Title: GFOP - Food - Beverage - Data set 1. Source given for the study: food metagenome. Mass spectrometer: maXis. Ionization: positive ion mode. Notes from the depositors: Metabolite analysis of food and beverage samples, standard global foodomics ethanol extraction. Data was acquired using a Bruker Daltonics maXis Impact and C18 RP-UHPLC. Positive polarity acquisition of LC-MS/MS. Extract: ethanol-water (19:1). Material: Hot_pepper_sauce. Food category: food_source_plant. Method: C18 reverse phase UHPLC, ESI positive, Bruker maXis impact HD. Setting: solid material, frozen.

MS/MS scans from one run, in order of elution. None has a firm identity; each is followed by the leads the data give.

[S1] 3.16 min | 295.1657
91.055 | 3.4
119.049 | 16.1 (C8H7O+)
124.111 | 4.2
125.116 | 4.7
132.020 | 3.6
136.052 | 2.7
145.025 | 2.1
146.035 | 2.8
147.045 | 39.2
148.048 | 2.7
151.079 | 2.4
160.014 | 9.6
162.031 | 2.6
163.039 | 3.2
164.046 | 9.3
175.039 | 77.2
176.042 | 8.3
178.021 | 2.3
179.069 | 16.7 (C10H11O3+)
192.042 | 5.3
193.047 | 2.1
207.065 | 100.0 (C11H11O4+)
208.069 | 7.5
293.158 | 3.7
Annotation: [M+H]+ of C15H22N2O4, probably Sinapoylputrescine, COc1cc(C=CC(=O)NCCCCN)cc(OC)c1O. Estimated probability 0.76.
Candidates for C15H22N2O4 [M+H]+, with the chance of each: Sinapoylputrescine, COc1cc(C=CC(=O)NCCCCN)cc(OC)c1O 0.76; none of these 0.24

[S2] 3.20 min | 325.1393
120.082 | 4.0
129.103 | 2.9
145.075 | 2.5
147.091 | 7.8 (C9H11N2+)
173.070 | 12.7 (C10H9N2O+)
175.086 | 12.0 (C10H11N2O+)
191.082 | 100.0 (C10H11N2O2+)
192.083 | 8.8
205.097 | 2.4
307.130 | 8.3 (C15H19N2O5+)
308.125 | 2.3
325.142 | 4.3 (C15H21N2O6+ (precursor))
Annotation: [M+H]+ of C15H20N2O6, probably Quinoxalinedione + 2Methyl +, Cc1cc2[nH]c(=O)c(=O)n(CC(O)C(O)C(O)CO)c2cc1C. Class: Diazanaphthalenes. Estimated probability 0.78.
Candidates for C15H20N2O6 [M+H]+, with the chance of each: Quinoxalinedione + 2Methyl +, Cc1cc2[nH]c(=O)c(=O)n(CC(O)C(O)C(O)CO)c2cc1C 0.78; Cc1cc2[nH]c(=O)c(=O)[nH]c2c(CC(O)C(O)C(O)CO)c1C 0.05; none of these 0.17

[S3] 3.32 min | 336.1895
70.066 | 9.3 (C4H8N+)
72.080 | 17.3 (C4H10N+)
84.083 | 7.4
86.097 | 8.1
103.056 | 11.1
110.067 | 10.0
112.087 | 13.7 (C5H10N3+)
120.081 | 100.0 (C8H10N+)
121.082 | 12.1
131.048 | 7.6 (C9H7O+)
136.076 | 17.8 (C8H10NO+)
138.061 | 6.4
143.120 | 45.8
147.040 | 6.4 (C4H7N2O4+)
163.042 | 8.6
166.087 | 47.4
173.136 | 6.3
177.049 | 9.6
185.107 | 10.3 (C12H13N2+)
191.118 | 7.4 (C11H15N2O+)
207.066 | 12.4
214.133 | 6.5 (C13H16N3+)
237.123 | 16.0 (C12H17N2O3+)
254.155 | 6.1
261.118 | 6.5
303.149 | 38.9
304.151 | 6.9
320.168 | 9.3
Annotation: Tentatively Ala-Val-Phe, CC(N)C(=O)NC(C(=O)NC(Cc1ccccc1)C(=O)O)C(C)C or a related isomer (C17H25N3O4, [M+H]+). A better scan would help confirm this. Estimated probability 0.51.
Candidates for C17H25N3O4 [M+H]+, with the chance of each: Gly-Leu-Phe, CC(C)CC(NC(=O)CN)C(=O)NC(Cc1ccccc1)C(=O)O 0.13; Ala-Val-Phe, CC(N)C(=O)NC(C(=O)NC(Cc1ccccc1)C(=O)O)C(C)C 0.06; Val-Ala-Phe, CC(NC(=O)C(N)C(C)C)C(=O)NC(Cc1ccccc1)C(=O)O 0.05; Leu-Gly-Phe, CC(C)CC(N)C(=O)NCC(=O)NC(Cc1ccccc1)C(=O)O 0.03; none of these 0.73

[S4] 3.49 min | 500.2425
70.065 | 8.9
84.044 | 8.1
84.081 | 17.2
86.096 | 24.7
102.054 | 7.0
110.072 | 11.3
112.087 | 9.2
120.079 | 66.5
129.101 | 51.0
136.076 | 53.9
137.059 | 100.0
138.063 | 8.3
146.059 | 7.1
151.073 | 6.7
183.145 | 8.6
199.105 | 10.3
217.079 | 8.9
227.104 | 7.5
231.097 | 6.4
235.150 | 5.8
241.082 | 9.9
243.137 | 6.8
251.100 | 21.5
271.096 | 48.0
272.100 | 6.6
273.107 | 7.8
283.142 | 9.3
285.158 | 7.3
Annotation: Small ions: 136.076 C8H10NO+, 102.054 C4H8NO2+, 86.096 C5H12N+, 84.081 C5H10N+, 84.044 C4H6NO+, 70.065 C4H8N+. Possible markers: 136.076 (tyrosine immonium), 86.096 (leucine or isoleucine immonium), 84.081 (lysine or pipecolate immonium).

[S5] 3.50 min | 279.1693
86.097 | 24.8 (C5H12N+)
87.100 | 2.5
93.071 | 3.5
103.055 | 10.6
110.071 | 2.4
120.081 | 100.0 (C8H10N+)
121.083 | 4.2
131.050 | 2.3
222.077 | 2.4
Annotation: Tentatively H-Phe-Leu-OH, CC(C)CC(NC(=O)C(N)Cc1ccccc1)C(=O)O or a related isomer (C15H22N2O3, [M+H]+). Class: Carboxylic acids and derivatives. Estimated probability 0.54.

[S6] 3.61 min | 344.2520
72.081 | 24.4 (C4H10N+)
86.096 | 100.0 (C5H12N+)
87.100 | 5.5
120.077 | 2.6
132.102 | 5.0 (C6H14NO2+)
133.101 | 9.1 (C10H13+)
135.080 | 2.6
185.163 | 72.6 (C10H21N2O+)
186.168 | 6.0
213.158 | 7.4
245.183 | 12.1
Annotation: Tentatively Val-Leu-Ile, CCC(C)C(NC(=O)C(CC(C)C)NC(=O)C(N)C(C)C)C(=O)O or a related isomer (C17H33N3O4, [M+H]+). Class: Polypeptides. Estimated probability 0.52.
Candidates for C17H33N3O4 [M+H]+, with the chance of each: Val-Ile-Ile, CCC(C)C(NC(=O)C(NC(=O)C(N)C(C)C)C(C)CC)C(=O)O 0.06; Val-Ile-Leu, CCC(C)C(NC(=O)C(N)C(C)C)C(=O)NC(CC(C)C)C(=O)O 0.04; Val-Leu-Ile, CCC(C)C(NC(=O)C(CC(C)C)NC(=O)C(N)C(C)C)C(=O)O 0.03; none of these 0.87

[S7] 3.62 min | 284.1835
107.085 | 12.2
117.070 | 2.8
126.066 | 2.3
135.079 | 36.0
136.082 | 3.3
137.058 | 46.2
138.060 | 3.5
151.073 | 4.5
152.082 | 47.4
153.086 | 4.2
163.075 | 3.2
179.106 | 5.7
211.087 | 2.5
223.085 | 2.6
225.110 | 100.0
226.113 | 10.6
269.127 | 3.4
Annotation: Mass differences fit C3H9N to 225.110. Small ions: 107.085 C8H11+.

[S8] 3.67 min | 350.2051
69.071 | 2.5
86.096 | 75.3 (C5H12N+)
87.100 | 3.4
120.080 | 60.8 (C8H10N+)
121.084 | 5.0
131.047 | 2.8
136.076 | 2.4
149.059 | 3.7
153.055 | 2.6
157.093 | 2.1
157.133 | 43.0 (C8H17N2O+)
166.085 | 100.0
167.090 | 7.1
185.123 | 7.4
191.121 | 7.2
237.121 | 22.6
238.124 | 2.8
Annotation: Ion formula C18H28N3O4+; adduct and structure open. Class: Polypeptides. Estimated probability 1.00.

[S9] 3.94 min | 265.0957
167.060 | 9.5 (C11H7N2+)
185.070 | 11.7 (C11H9N2O+)
205.075 | 3.4
206.083 | 100.0 (C14H10N2+•)
207.088 | 26.9
208.095 | 3.6
219.091 | 28.2 (C15H11N2+)
220.094 | 4.1
235.085 | 9.5 (C15H11N2O+)
247.085 | 39.4 (C16H11N2O+)
248.090 | 10.7
265.096 | 93.4 (C16H13N2O2+ (precursor))
Annotation: [M+H]+ of C16H12N2O2, probably Perlolyrine, OCc1ccc(-c2nccc3c2[nH]c2ccccc23)o1. Estimated probability 0.74.
Candidates for C16H12N2O2 [M+H]+, with the chance of each: Perlolyrine, OCc1ccc(-c2nccc3c2[nH]c2ccccc23)o1 0.74; none of these 0.26

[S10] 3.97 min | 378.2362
72.081 | 32.6 (C4H10N+)
84.080 | 5.4 (C5H10N+)
86.096 | 85.3 (C5H12N+)
91.055 | 5.0 (C7H7+)
103.054 | 6.4 (C8H7+)
120.080 | 100.0 (C8H10N+)
121.084 | 12.5
129.100 | 9.9
166.056 | 5.6
166.085 | 35.3 (C9H12NO2+)
185.164 | 91.8 (C10H21N2O+)
186.166 | 12.5
213.160 | 8.3 (C11H21N2O2+)
217.133 | 6.1 (C13H17N2O+)
219.146 | 8.2
265.152 | 10.2
279.166 | 6.6
Annotation: Tentatively Val-Ile-Phe, CCC(C)C(NC(=O)C(N)C(C)C)C(=O)NC(Cc1ccccc1)C(=O)O or a related isomer (C20H31N3O4, [M+H]+). Class: Polypeptides. Estimated probability 0.52.
Candidates for C20H31N3O4 [M+H]+, with the chance of each: Val-Leu-Phe, CC(C)CC(NC(=O)C(N)C(C)C)C(=O)NC(Cc1ccccc1)C(=O)O 0.19; Val-Ile-Phe, CCC(C)C(NC(=O)C(N)C(C)C)C(=O)NC(Cc1ccccc1)C(=O)O 0.08; none of these 0.73

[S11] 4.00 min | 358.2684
86.096 | 100.0 (C5H12N+)
87.100 | 5.8
137.060 | 5.7 (C8H9O2+)
199.179 | 59.1 (C11H23N2O+)
200.182 | 8.5
227.174 | 8.7 (C12H23N2O2+)
245.184 | 14.0 (C12H25N2O3+)
286.044 | 5.4
301.070 | 12.3
Annotation: C18H36N3O4+; most likely C18H35N3O4 as [M+H]+. No structure assigned. Estimated probability 0.98.
Candidates for C18H35N3O4 [M+H]+, with the chance of each: Leu-leu-leu, CC(C)CC(N)C(=O)NC(CC(C)C)C(=O)NC(CC(C)C)C(=O)O 0.15; Ile-Ile-Ile, CCC(C)C(N)C(=O)NC(C(=O)NC(C(=O)O)C(C)CC)C(C)CC 0.04; none of these 0.81

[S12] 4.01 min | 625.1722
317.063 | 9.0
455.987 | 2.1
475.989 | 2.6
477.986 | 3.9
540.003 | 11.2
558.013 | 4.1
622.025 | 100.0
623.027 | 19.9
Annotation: Ion formula C28H33O16+; adduct and structure open. Some main peaks are unassigned, so the spectrum may be mixed.

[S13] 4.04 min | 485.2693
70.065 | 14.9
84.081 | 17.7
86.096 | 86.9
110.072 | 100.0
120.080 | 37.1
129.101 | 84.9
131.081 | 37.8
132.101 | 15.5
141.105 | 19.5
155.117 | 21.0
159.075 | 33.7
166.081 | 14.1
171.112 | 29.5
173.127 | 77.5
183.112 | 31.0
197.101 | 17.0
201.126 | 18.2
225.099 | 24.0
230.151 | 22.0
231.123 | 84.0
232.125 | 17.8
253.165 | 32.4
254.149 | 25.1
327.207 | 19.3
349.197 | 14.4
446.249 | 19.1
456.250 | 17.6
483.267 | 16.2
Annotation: Small ions: 131.081 C5H11N2O2+, 120.080 C8H10N+, 86.096 C5H12N+, 84.081 C5H10N+, 70.065 C4H8N+. Possible markers: 120.080 (phenylalanine immonium), 86.096 (leucine or isoleucine immonium), 84.081 (lysine or pipecolate immonium). Candidate ion formulas, none certain: C21H37N6O7+, score 0.26.

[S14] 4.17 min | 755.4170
85.029 | 2.9
86.098 | 2.8
97.028 | 4.7 (C5H5O2+)
115.075 | 8.1 (C6H11O2+)
127.040 | 6.2 (C6H7O3+)
129.103 | 3.5
145.049 | 11.8 (C6H9O4+)
149.132 | 3.2
161.132 | 11.1 (C12H17+)
167.106 | 7.8 (C10H15O2+)
253.194 | 23.0 (C19H25+)
254.196 | 3.6
271.204 | 47.9 (C19H27O+)
272.207 | 7.9
273.214 | 3.9
283.241 | 2.9
289.215 | 53.7 (C19H29O2+)
290.219 | 9.4
301.252 | 5.0 (C21H33O+)
415.320 | 3.6
451.267 | 100.0 (C25H39O7+)
452.270 | 21.0
453.273 | 4.4
593.368 | 5.1 (C33H53O9+)
594.364 | 2.9
595.380 | 35.8 (C33H55O9+)
596.382 | 13.2
755.409 | 2.9
Annotation: Best ion formula, uncertain: C39H63O14+. Estimated probability 0.90.

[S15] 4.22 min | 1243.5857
85.028 | 3.3
115.075 | 3.0
127.039 | 6.4 (C6H7O3+)
145.049 | 27.4 (C6H9O4+)
163.059 | 34.7 (C6H11O5+)
167.106 | 4.3 (C10H15O2+)
271.204 | 11.8 (C19H27O+)
272.208 | 2.9
289.092 | 3.6
289.215 | 100.0 (C19H29O2+)
290.218 | 17.6
325.111 | 30.7 (C12H21O10+)
326.115 | 4.9
415.319 | 14.5 (C27H43O3+)
416.319 | 4.4
433.329 | 51.5 (C27H45O4+)
434.332 | 14.2
435.334 | 2.6
451.268 | 24.4 (C25H39O7+)
452.271 | 6.8
487.164 | 2.7
595.381 | 33.8
596.382 | 11.1
757.433 | 12.5 (C39H65O14+)
758.437 | 4.9
1081.537 | 8.6 (C51H85O24+)
1082.541 | 3.9
1243.589 | 20.0 (C57H95O29+ (precursor))
Annotation: Tentatively CC1CCC2(OC1)OC1CC3C4CCC5CC(OC6OC(CO)C(O)C(OC7OC(CO)C(OC8OC(CO)C(O)C(OC9OC(CO)C(O)C(O)C9O)C8OC8OC(CO)C(O)C(O)C8O)C(O)C7O)C6O)C(O)CC5(C)C4CCC3(C)C1C2C or a related isomer (C57H94O29, [M+H]+). Class: Steroids and steroid derivatives. Estimated probability 0.52.

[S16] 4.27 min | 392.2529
84.081 | 3.8
86.097 | 66.8 (C5H12N+)
87.099 | 7.3
103.053 | 4.5 (C8H7+)
120.080 | 100.0 (C8H10N+)
121.083 | 7.3
149.062 | 3.0
166.086 | 17.0 (C9H12NO2+)
199.180 | 28.2 (C11H23N2O+)
227.174 | 4.0
233.163 | 19.5 (C14H21N2O+)
269.119 | 3.4
279.168 | 13.2
Annotation: Tentatively Leu-Ile-Phe, CCC(C)C(NC(=O)C(N)CC(C)C)C(=O)NC(Cc1ccccc1)C(=O)O or a related isomer (C21H33N3O4, [M+H]+). Class: Polypeptides. Estimated probability 0.52.
Candidates for C21H33N3O4 [M+H]+, with the chance of each: Leu-Leu-Phe, CC(C)CC(N)C(=O)NC(CC(C)C)C(=O)NC(Cc1ccccc1)C(=O)O 0.23; Ile-Leu-Phe, CCC(C)C(N)C(=O)NC(CC(C)C)C(=O)NC(Cc1ccccc1)C(=O)O 0.04; Leu-Ile-Phe, CCC(C)C(NC(=O)C(N)CC(C)C)C(=O)NC(Cc1ccccc1)C(=O)O 0.03; none of these 0.70

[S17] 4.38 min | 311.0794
92.049 | 19.9 (C6H6N+)
93.054 | 2.1
108.044 | 38.1 (C6H6NO+)
109.047 | 2.4
110.060 | 3.3
125.058 | 3.0
127.050 | 3.8
141.052 | 4.3
154.061 | 11.2 (C6H8N3O2+)
155.067 | 8.0
156.011 | 39.4 (C6H6NO2S+)
156.076 | 100.0 (C6H10N3O2+)
157.015 | 2.1
157.079 | 6.1
173.058 | 8.5
218.022 | 8.3 (C6H8N3O4S+)
230.078 | 4.7
245.102 | 10.6 (C12H13N4O2+)
311.079 | 16.7 (C12H15N4O4S+ (precursor))
Annotation: [M+H]+ of C12H14N4O4S, probably Sulfadimethoxine, COc1cc(NS(=O)(=O)c2ccc(N)cc2)nc(OC)n1. Class: Benzene and substituted derivatives. Estimated probability 0.79.
Candidates for C12H14N4O4S [M+H]+, with the chance of each: Sulfadimethoxine, COc1cc(NS(=O)(=O)c2ccc(N)cc2)nc(OC)n1 0.79; sulphamoprine, COc1cc(OC)nc(NS(=O)(=O)c2ccc(N)cc2)n1 0.09; Sulfadoxine, COc1ncnc(NS(=O)(=O)c2ccc(N)cc2)c1OC 0.05; none of these 0.07

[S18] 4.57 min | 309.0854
180.080 | 3.3
205.075 | 5.9 (C14H9N2+)
206.083 | 20.0 (C14H10N2+•)
207.090 | 8.9
217.075 | 3.0
232.062 | 2.6
234.077 | 4.0
235.085 | 8.4 (C15H11N2O+)
263.080 | 100.0 (C16H11N2O2+)
264.083 | 15.8
281.091 | 10.5 (C16H13N2O3+)
309.085 | 4.7 (C17H13N2O4+ (precursor))
Annotation: [M+H]+ of C17H12N2O4, probably Flazin, O=C(O)c1cc2c([nH]c3ccccc32)c(-c2ccc(CO)o2)n1. Estimated probability 0.81.
Candidates for C17H12N2O4 [M+H]+, with the chance of each: Flazin, O=C(O)c1cc2c([nH]c3ccccc32)c(-c2ccc(CO)o2)n1 0.81; none of these 0.19

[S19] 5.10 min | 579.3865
115.076 | 2.4
127.038 | 2.3
145.049 | 3.4
147.115 | 3.2
161.131 | 16.6
162.134 | 2.9
255.209 | 20.9 (C19H27+)
256.212 | 4.8
273.220 | 100.0 (C19H29O+)
274.224 | 23.3
275.224 | 2.1
347.090 | 2.6
417.334 | 36.5 (C27H45O3+)
418.340 | 10.7
Annotation: Likely Timosaponin a1, CC1CCC2(OC1)OC1CC3C4CCC5CC(OC6OC(CO)C(O)C(O)C6O)CCC5(C)C4CCC3(C)C1C2C or a close isomer (C33H54O8, [M+H]+). Estimated probability 0.72.
Candidates, with the chance of each: Timosaponin a1, CC1CCC2(OC1)OC1CC3C4CCC5CC(OC6OC(CO)C(O)C(O)C6O)CCC5(C)C4CCC3(C)C1C2C as [M+H]+ 0.20; Asparagoside B, CC(CCC1(O)OC2CC3C4CCC5CC(O)CCC5(C)C4CCC3(C)C2C1C)COC1OC(CO)C(O)C(O)C1O as [M+H-H2O]+ 0.07; none of these 0.73
